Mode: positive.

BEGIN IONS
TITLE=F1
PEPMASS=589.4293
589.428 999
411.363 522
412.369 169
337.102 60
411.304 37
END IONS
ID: [M+Na]+ of C30H62O9; a weak lead is CCCCCCCCCCCCCCOCCOCCOCCOCCOCCOCCOCCOCCO or something close to it. This ion alone may not settle the call. tR 8.0 min.
Fragment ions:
  411.304 C22H44NaO5+ loss of C8H18O4
  589.428 precursor

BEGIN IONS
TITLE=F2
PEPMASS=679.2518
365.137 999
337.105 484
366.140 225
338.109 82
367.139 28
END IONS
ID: Tentative formulas, best first: C40H39O10+ (92% of fragment height). tR 8.8 min.

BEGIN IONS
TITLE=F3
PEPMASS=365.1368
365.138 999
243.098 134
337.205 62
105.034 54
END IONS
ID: Ion formula probably C20H22NaO5+. tR 8.1 min.
Fragment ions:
  105.034 C7H5O+
  243.098 C13H16NaO3+ loss of C7H6O2
  365.138 precursor

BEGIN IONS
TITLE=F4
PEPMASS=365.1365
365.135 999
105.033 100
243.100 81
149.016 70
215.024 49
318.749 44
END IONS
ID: [M+Na]+ of C20H22O5; a weak lead is Di(propylene glycol) dibenzoate, CC(COCC(C)OC(=O)c1ccccc1)OC(=O)c1ccccc1 or something close to it. A better scan would help confirm this. tR 7.6 min.
Ranked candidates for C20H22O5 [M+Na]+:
  Di(propylene glycol) dibenzoate, CC(COCC(C)OC(=O)c1ccccc1)OC(=O)c1ccccc1 (0.10)
  3-(3-benzoyloxypropoxy)propyl benzoate, O=C(OCCCOCCCOC(=O)c1ccccc1)c1ccccc1 (0.05)
  2-(2-benzoyloxypropoxy)propyl benzoate, CC(COC(=O)c1ccccc1)OCC(C)OC(=O)c1ccccc1 (0.04)
  [2-(benzoyloxymethyl)-2-(hydroxymethyl)butyl] benzoate, CCC(CO)(COC(=O)c1ccccc1)COC(=O)c1ccccc1 (0.03)
  not listed (0.78)
Fragment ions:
  105.033 C7H5O+
  365.135 precursor

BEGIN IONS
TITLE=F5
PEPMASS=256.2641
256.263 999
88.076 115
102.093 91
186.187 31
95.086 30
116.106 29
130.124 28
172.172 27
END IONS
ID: Likely Palmitamide, CCCCCCCCCCCCCCCC(N)=O or a close isomer (C16H33NO, [M+H]+). Class: Fatty Acyls. tR 7.8 min.
Ranked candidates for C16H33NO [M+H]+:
  Palmitamide, CCCCCCCCCCCCCCCC(N)=O (0.75)
  not listed (0.25)
Fragment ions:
  88.076 C4H10NO+ loss of C12H24
  95.086 C7H11+ loss of C9H23NO
  102.093 C5H12NO+ loss of C11H22
  116.106 C6H14NO+ loss of C10H20
  130.124 C7H16NO+ loss of C9H18
  186.187 C11H24NO+ loss of C5H10
  256.263 precursor

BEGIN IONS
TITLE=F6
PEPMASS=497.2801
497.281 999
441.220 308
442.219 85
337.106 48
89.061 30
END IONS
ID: [M+Na]+ of C28H43O4P; best candidate, uncertain: bis(2,4-ditert-butylphenyl) hydrogen phosphate, CC(C)(C)c1ccc(OP(=O)(O)Oc2ccc(C(C)(C)C)cc2C(C)(C)C)c(C(C)(C)C)c1. Class: Organic phosphoric acids and derivatives. This ion alone may not settle the call. tR 8.2 min.
Fragment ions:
  441.220 C24H35NaO4P+ loss of C4H8
  497.281 precursor

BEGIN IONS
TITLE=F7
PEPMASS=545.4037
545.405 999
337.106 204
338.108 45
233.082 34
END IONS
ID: Ion formula probably C28H58NaO8+. This ion alone may not settle the call. tR 8.0 min.

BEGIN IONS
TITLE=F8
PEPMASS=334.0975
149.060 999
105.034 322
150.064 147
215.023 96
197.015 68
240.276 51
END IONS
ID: No annotation. tR 7.5 min.

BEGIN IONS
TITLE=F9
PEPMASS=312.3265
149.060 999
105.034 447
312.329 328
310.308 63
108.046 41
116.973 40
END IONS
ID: Composition C20H42NO+; not identified further. A better scan would help confirm this. Much of the strong signal is not assigned to this ion. tR 8.9 min.

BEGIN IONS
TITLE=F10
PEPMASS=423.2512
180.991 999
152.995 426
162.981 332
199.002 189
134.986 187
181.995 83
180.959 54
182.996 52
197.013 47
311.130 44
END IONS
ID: [M+H]+ of C20H39O7P; best candidate, uncertain: dibutyl 2-dibutoxyphosphorylbutanedioate, CCCCOC(=O)CC(C(=O)OCCCC)P(=O)(OCCCC)OCCCC. A better scan would help confirm this. tR 7.5 min.
Ranked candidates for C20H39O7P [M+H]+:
  dibutyl 2-dibutoxyphosphorylbutanedioate, CCCCOC(=O)CC(C(=O)OCCCC)P(=O)(OCCCC)OCCCC (0.58)
  not listed (0.42)
Fragment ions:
  134.986 C3H4O4P+
  152.995 C3H6O5P+
  162.981 C4H4O5P+
  180.991 C4H6O6P+

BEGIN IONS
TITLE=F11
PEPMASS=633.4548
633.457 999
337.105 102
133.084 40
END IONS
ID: Ion formula probably C32H66NaO10+. This ion alone may not settle the call. tR 8.1 min.

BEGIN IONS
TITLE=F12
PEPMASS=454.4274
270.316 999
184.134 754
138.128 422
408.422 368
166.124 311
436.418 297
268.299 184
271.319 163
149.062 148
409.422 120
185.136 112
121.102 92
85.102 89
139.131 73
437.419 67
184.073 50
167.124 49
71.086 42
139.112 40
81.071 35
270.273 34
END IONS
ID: [M+H]+ of C28H55NO3; a weak lead is 10-(octadecylamino)-10-oxodecanoic acid, CCCCCCCCCCCCCCCCCCNC(=O)CCCCCCCCC(=O)O or something close to it. Class: Fatty Acyls. tR 9.2 min.
Ranked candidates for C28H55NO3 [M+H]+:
  10-(octadecylamino)-10-oxodecanoic acid, CCCCCCCCCCCCCCCCCCNC(=O)CCCCCCCCC(=O)O (0.68)
  not listed (0.32)
Fragment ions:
  71.086 C5H11+
  85.102 C6H13+
  121.102 C9H13+
  138.128 C9H16N+
  139.112 C9H15O+
  166.124 C10H16NO+
  184.134 C10H18NO2+
  268.299 C18H38N+ loss of C10H18O3
  270.316 C18H40N+ loss of C10H16O3
  408.422 C27H54NO+ loss of CH2O2
  436.418 C28H54NO2+ loss of H2O

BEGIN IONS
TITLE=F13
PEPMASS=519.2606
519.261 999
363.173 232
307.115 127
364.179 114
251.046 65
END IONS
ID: Likely formula C24H40N4O5S ([M+Na]+, ion C24H40N4NaO5S+). This ion alone may not settle the call. tR 8.2 min.

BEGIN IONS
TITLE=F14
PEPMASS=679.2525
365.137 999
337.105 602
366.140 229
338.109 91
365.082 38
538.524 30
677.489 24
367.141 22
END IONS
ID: Tentative formulas, best first: C40H39O10+ (88% of fragment height). tR 7.8 min.

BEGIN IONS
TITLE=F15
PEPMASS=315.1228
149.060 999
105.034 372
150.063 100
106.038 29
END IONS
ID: Likely Diethylene glycol dibenzoate, O=C(OCCOCCOC(=O)c1ccccc1)c1ccccc1 or a close isomer (C18H18O5, [M+H]+). tR 7.7 min.
Ranked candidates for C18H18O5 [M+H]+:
  Diethylene glycol dibenzoate, O=C(OCCOCCOC(=O)c1ccccc1)c1ccccc1 (0.42)
  not listed (0.58)
Fragment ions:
  105.034 C7H5O+
  149.060 C9H9O2+ loss of C9H10O3

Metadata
Mass spectrometer: maXis
Run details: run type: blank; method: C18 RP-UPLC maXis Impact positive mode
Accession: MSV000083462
